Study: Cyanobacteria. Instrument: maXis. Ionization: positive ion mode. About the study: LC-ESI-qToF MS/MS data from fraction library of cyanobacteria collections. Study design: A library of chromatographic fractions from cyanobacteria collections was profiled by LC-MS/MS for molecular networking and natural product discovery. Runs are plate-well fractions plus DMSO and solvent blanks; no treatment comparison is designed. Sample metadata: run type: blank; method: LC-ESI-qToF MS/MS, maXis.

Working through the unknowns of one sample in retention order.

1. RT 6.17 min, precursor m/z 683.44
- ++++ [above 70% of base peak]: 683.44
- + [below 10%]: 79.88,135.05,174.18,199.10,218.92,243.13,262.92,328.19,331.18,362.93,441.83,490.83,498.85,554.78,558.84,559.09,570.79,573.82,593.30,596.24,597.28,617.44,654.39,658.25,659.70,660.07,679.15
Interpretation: Best ion formula, uncertain: C35H64NaO11+. This ion alone may not settle the call.

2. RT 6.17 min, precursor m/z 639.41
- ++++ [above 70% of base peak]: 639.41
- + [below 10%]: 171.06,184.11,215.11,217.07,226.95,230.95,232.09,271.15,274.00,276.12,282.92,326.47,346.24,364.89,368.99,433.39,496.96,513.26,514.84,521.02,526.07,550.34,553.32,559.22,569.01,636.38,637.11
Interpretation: Best ion formula, uncertain: C33H60NaO10+. This ion alone may not settle the call.

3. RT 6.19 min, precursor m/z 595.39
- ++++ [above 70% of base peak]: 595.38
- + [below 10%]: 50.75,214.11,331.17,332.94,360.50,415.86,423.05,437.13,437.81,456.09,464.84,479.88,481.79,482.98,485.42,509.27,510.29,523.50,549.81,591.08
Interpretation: Best ion formula, uncertain: C31H56NaO9+. This ion alone may not settle the call.

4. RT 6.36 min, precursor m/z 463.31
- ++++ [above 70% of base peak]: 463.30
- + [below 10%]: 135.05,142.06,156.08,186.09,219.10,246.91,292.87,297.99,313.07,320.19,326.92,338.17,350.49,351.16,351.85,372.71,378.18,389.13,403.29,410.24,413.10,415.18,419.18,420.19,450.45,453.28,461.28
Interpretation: Best ion formula, uncertain: C25H44NaO6+. This ion alone may not settle the call.

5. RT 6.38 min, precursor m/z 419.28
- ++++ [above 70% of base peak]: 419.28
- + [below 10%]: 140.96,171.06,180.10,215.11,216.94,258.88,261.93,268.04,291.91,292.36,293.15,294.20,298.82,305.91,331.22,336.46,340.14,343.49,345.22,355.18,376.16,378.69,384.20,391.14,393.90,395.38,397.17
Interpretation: Best ion formula, uncertain: C23H40NaO5+. This ion alone may not settle the call.

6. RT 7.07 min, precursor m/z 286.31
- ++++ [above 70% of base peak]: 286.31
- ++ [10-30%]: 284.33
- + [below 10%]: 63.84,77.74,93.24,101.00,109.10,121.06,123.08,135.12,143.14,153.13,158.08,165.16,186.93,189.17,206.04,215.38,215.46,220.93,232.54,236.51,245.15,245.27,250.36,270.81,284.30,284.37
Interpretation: Ion formula C18H40NO+; adduct and structure open. A better scan would help confirm this.

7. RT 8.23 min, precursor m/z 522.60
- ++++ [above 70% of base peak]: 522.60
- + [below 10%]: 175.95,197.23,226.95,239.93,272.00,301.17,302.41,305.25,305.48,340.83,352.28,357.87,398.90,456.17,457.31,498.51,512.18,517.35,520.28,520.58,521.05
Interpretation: Best ion formula, uncertain: C36H76N+. A better scan would help confirm this.

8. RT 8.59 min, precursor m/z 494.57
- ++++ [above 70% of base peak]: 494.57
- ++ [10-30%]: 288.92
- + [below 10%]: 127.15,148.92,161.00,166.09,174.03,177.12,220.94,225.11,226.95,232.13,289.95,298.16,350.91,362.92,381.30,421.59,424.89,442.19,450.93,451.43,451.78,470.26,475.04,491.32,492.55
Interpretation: Best ion formula, uncertain: C34H72N+. Possibly formed in the source.

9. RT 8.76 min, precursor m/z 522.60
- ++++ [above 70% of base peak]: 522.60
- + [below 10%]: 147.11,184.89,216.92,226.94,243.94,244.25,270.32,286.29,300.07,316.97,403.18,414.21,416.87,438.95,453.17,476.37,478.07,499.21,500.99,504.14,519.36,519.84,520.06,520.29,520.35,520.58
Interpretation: Best ion formula, uncertain: C36H76N+. A better scan would help confirm this.

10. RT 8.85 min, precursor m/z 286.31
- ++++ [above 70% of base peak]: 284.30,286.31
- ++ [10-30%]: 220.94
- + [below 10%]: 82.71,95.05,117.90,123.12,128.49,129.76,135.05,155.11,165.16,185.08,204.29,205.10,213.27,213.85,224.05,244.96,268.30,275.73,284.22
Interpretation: Best ion formula, uncertain: C18H40NO+. A better scan would help confirm this.

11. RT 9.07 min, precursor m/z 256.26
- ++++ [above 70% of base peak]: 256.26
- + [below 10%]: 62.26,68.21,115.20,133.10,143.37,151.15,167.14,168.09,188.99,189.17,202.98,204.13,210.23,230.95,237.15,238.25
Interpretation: Best ion formula, uncertain: C16H34NO+. A better scan would help confirm this.

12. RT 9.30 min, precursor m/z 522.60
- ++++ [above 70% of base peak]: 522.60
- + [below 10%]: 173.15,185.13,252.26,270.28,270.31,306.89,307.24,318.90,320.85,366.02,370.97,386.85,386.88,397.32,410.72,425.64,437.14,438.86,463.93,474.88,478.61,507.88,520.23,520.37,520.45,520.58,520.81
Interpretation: Best ion formula, uncertain: C36H76N+. A better scan would help confirm this.

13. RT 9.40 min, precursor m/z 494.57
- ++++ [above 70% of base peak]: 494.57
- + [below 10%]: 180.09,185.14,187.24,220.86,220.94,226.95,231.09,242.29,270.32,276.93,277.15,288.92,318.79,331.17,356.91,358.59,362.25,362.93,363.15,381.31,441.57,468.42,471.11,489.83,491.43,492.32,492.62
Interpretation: Best ion formula, uncertain: C34H72N+. A better scan would help confirm this.

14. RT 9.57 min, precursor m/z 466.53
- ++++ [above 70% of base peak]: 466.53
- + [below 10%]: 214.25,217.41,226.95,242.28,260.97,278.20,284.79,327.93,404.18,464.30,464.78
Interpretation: Best ion formula, uncertain: C32H68N+. A better scan would help confirm this.

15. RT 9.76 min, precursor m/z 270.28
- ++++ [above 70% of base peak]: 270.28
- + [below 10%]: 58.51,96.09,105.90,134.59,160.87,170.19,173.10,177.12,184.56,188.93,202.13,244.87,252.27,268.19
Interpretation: Best ion formula, uncertain: C17H36NO+. A better scan would help confirm this.

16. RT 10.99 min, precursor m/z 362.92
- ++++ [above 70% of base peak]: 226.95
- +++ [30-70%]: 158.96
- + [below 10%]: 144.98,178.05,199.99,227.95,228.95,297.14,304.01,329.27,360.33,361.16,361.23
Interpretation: Reads as inorganic or metal-containing ion. A better scan would help confirm this.

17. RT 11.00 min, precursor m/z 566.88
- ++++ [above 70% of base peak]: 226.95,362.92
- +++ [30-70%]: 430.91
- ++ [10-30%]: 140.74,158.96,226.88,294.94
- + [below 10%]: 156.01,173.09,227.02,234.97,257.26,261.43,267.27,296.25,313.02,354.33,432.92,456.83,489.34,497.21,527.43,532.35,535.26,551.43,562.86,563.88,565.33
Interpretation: Reads as inorganic or metal-containing ion. A better scan would help confirm this.

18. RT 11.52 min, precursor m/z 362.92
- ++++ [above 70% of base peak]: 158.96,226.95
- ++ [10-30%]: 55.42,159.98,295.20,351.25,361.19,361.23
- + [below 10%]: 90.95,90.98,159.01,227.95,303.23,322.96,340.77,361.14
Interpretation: Reads as inorganic or metal-containing ion. A better scan would help confirm this.

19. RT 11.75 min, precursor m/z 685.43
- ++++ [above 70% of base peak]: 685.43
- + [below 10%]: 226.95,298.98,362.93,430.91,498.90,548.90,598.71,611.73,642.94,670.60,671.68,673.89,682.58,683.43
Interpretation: Ion formula C42H63NaO4P+; adduct and structure open. This ion alone may not settle the call.
